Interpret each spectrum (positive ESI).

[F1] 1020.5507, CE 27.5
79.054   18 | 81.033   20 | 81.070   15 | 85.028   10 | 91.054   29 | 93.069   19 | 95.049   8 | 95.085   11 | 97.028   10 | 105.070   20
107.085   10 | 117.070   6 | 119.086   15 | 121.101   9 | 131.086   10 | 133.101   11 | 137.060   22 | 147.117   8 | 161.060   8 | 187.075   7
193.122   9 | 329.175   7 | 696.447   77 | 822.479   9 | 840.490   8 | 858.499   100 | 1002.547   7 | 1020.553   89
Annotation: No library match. No confident formula. Losses from the precursor: C6H10O5 to 858.499, C12H20O10 to 696.447. Small ions: 147.117 C11H15+, 133.101 C10H13+, 131.086 C10H11+, 121.101 C9H13+, 119.086 C9H11+, 117.070 C9H9+, 105.070 C8H9+.

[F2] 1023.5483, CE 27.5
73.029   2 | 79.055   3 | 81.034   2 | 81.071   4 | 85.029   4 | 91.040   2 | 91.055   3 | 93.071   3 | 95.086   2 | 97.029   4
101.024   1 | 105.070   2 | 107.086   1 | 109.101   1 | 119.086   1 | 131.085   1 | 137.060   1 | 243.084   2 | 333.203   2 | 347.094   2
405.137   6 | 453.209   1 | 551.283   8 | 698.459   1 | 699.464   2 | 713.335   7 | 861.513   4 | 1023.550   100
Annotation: Likely formula C51H84O19 ([M+Na]+, ion C51H84NaO19+). Estimated probability 0.77.
Peaks: 73.029 C3H5O2+; 79.055 C6H7+; 81.034 C5H5O+; 81.071 C6H9+; 85.029 C4H5O2+; 91.040 C3H7O3+; 91.055 C7H7+; 93.071 C7H9+; 95.086 C7H11+; 97.029 C5H5O2+; 101.024 C4H5O3+; 105.070 C8H9+; 107.086 C8H11+; 109.101 C8H13+; 119.086 C9H11+; 131.085 C10H11+; 137.060 C8H9O2+; 243.084 C9H16NaO6+; 405.137 C15H26NaO11+; 453.209 C21H34NaO9+; 1023.550 precursor

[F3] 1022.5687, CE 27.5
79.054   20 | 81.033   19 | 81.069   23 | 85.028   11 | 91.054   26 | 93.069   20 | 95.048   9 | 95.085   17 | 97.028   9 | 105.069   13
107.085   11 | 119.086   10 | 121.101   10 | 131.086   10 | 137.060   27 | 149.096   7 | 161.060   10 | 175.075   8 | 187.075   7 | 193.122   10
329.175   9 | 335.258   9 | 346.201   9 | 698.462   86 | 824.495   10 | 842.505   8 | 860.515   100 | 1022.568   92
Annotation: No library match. No confident formula. Small ions: 149.096 C10H13O+, 131.086 C10H11+, 121.101 C9H13+, 119.086 C9H11+.

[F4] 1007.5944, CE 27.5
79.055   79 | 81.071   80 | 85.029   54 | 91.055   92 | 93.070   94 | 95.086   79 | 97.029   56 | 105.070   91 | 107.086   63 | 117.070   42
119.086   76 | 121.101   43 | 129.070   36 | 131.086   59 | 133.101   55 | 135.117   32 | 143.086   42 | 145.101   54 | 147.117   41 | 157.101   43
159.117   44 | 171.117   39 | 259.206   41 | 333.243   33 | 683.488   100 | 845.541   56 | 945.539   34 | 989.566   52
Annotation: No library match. No confident formula. Small ions: 171.117 C13H15+, 159.117 C12H15+, 157.101 C12H13+, 147.117 C11H15+, 145.101 C11H13+, 143.086 C11H11+, 135.117 C10H15+, 133.101 C10H13+, 131.086 C10H11+, 129.070 C10H9+, 121.101 C9H13+, 119.086 C9H11+, 117.070 C9H9+, 107.086 C8H11+, 105.070 C8H9+, 97.029 C5H5O2+, 95.086 C7H11+, 93.070 C7H9+, 91.055 C7H7+, 85.029 C4H5O2+, 81.071 C6H9+, 79.055 C6H7+.

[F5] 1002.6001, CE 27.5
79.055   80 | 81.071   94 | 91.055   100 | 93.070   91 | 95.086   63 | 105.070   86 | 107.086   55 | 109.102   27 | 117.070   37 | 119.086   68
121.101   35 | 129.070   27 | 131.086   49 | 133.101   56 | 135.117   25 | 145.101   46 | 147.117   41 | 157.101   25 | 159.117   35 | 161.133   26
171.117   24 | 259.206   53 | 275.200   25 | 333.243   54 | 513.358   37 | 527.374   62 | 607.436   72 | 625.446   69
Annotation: Tentative composition C51H88NO18+. Estimated probability 0.63.
Peaks: 79.055 C6H7+; 81.071 C6H9+; 91.055 C7H7+; 93.070 C7H9+; 95.086 C7H11+; 105.070 C8H9+; 107.086 C8H11+; 109.102 C8H13+; 117.070 C9H9+; 119.086 C9H11+; 121.101 C9H13+; 129.070 C10H9+; 131.086 C10H11+; 133.101 C10H13+; 135.117 C10H15+; 145.101 C11H13+; 147.117 C11H15+; 157.101 C12H13+; 159.117 C12H15+; 161.133 C12H17+; 171.117 C13H15+; 259.206 C18H27O+; 275.200 C18H27O2+; 333.243 C21H33O3+; 513.358 C32H49O5+; 625.446 C39H61O6+

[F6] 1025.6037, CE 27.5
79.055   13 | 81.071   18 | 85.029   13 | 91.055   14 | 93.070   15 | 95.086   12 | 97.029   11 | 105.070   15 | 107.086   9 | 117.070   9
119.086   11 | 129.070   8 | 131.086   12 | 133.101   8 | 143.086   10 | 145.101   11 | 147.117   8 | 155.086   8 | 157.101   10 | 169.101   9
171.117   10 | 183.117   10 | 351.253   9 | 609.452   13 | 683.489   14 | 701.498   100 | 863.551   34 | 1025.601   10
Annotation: Tentative composition C54H89O18+. Estimated probability 0.59.
Peaks: 79.055 C6H7+; 81.071 C6H9+; 85.029 C4H5O2+; 91.055 C7H7+; 93.070 C7H9+; 95.086 C7H11+; 97.029 C5H5O2+; 105.070 C8H9+; 107.086 C8H11+; 117.070 C9H9+; 119.086 C9H11+; 129.070 C10H9+; 131.086 C10H11+; 133.101 C10H13+; 143.086 C11H11+; 145.101 C11H13+; 147.117 C11H15+; 155.086 C12H11+; 157.101 C12H13+; 169.101 C13H13+; 171.117 C13H15+; 183.117 C14H15+; 351.253 C21H35O4+; 609.452 C39H61O5+; 683.489 C42H67O7+; 1025.601 precursor

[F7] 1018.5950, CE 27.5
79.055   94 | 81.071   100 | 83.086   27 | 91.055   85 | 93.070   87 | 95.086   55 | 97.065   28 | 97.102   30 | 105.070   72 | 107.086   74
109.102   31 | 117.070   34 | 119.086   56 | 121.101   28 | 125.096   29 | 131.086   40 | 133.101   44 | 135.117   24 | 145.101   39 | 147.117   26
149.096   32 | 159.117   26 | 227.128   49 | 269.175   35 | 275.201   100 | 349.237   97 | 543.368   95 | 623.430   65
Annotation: Tentative composition C51H88NO19+. Estimated probability 0.56.
Peaks: 79.055 C6H7+; 81.071 C6H9+; 83.086 C6H11+; 91.055 C7H7+; 93.070 C7H9+; 95.086 C7H11+; 97.065 C6H9O+; 97.102 C7H13+; 105.070 C8H9+; 107.086 C8H11+; 109.102 C8H13+; 117.070 C9H9+; 119.086 C9H11+; 121.101 C9H13+; 125.096 C8H13O+; 131.086 C10H11+; 133.101 C10H13+; 135.117 C10H15+; 145.101 C11H13+; 147.117 C11H15+; 149.096 C10H13O+; 159.117 C12H15+; 227.128 C12H19O4+; 275.201 C18H27O2+; 349.237 C21H33O4+

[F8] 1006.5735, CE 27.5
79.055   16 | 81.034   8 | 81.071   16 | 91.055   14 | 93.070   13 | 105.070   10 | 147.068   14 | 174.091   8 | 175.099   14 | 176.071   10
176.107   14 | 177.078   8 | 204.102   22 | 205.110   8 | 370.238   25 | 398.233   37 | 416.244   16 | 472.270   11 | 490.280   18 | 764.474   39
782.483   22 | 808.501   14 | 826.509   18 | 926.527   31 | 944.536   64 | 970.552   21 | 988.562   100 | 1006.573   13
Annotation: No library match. No confident formula. Small ions: 174.091 C11H12NO+, 105.070 C8H9+, 93.070 C7H9+, 91.055 C7H7+, 81.071 C6H9+, 81.034 C5H5O+, 79.055 C6H7+.

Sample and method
Organism listed for the study: Boehmeria nivea
MS platform: Q Exactive
Data set: Reference metabolome of Boehmeria nivea, several tissues, redundant spectra removed
